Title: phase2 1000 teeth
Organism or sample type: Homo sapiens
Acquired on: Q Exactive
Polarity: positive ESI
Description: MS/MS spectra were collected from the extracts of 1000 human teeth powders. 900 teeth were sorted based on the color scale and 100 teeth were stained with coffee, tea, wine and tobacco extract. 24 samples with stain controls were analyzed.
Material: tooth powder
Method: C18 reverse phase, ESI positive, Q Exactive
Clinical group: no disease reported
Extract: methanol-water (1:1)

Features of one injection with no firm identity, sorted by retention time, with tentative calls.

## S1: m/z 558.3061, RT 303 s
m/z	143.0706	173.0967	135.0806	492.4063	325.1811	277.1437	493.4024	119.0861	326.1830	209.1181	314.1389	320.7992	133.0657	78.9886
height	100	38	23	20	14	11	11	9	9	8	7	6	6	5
Ion C31H44NO8+, likely [M+NH4]+ of C31H40O8; structure open. Likely class: Benzene and substituted derivatives.
Peaks: 325.1811: C21H25O3+; 314.1389: C18H20NO4+; 277.1437: C16H21O4+; 209.1181: C12H17O3+; 173.0967: C12H13O+; 143.0706: C7H11O3+; 135.0806: C9H11O+; 133.0657: C9H9O+; 119.0861: C9H11+
Structure candidates for C31H40O8 [M+NH4]+, most likely first: C=C(C)C(=O)OCC(O)COc1c(C)cc(Cc2cc(C)c(OCC(O)COC(=O)C(=C)C)c(C)c2)cc1C, p=9%; C=C(C)C(=O)OCC(O)COc1c(C)cc(C)cc1Cc1cc(C)cc(C)c1OCC(O)COC(=O)C(=C)C, p=4%; something else, p=87%

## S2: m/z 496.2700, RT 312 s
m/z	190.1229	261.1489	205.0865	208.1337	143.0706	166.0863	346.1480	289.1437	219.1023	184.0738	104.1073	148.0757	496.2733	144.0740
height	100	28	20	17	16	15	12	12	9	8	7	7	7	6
Best ion formula, uncertain: C29H38NO6+.
Peaks: 496.2733: C29H38NO6+ (precursor); 289.1437: C17H21O4+; 261.1489: C16H21O3+; 219.1023: C13H15O3+; 208.1337: C12H18NO2+; 205.0865: C12H13O3+; 190.1229: C12H16NO+; 166.0863: C9H12NO2+; 148.0757: C9H10NO+; 143.0706: C7H11O3+; 104.1073: C5H14NO+

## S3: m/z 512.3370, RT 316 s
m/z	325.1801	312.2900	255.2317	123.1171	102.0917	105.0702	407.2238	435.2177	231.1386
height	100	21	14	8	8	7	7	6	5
Best ion formula, uncertain: C31H46NO5+.
Peaks: 325.1801: C21H25O3+; 312.2900: C19H38NO2+; 255.2317: C16H31O2+; 231.1386: C15H19O2+; 123.1171: C9H15+; 105.0702: C8H9+; 102.0917: C5H12NO+

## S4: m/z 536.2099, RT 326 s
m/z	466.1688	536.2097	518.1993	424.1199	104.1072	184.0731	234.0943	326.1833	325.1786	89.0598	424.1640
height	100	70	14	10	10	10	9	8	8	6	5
Precursor loses H2O to 518.1993. Low-mass fragments fit 104.1072 C5H14NO+, 89.0598 C4H9O2+. No confident formula. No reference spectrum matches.

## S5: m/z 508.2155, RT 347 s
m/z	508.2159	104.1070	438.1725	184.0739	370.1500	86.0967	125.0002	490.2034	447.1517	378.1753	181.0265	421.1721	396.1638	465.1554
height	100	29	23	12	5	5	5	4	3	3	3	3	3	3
Candidate ion formulas, none certain: C23H35NNaO10+ 0.88. Top candidate: [M+Na]+ of C23H35NO10. Assuming C23H35NNaO10+: main product ions: 490.2034 C23H33NNaO9+, 438.1725 C19H29NNaO9+, 396.1638 C17H27NNaO8+, 370.1500 C17H24NO8+, 184.0739 C10H11NNaO+, 181.0265 C10H6NaO2+, 104.1070 C5H14NO+, 86.0967 C5H12N+. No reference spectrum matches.
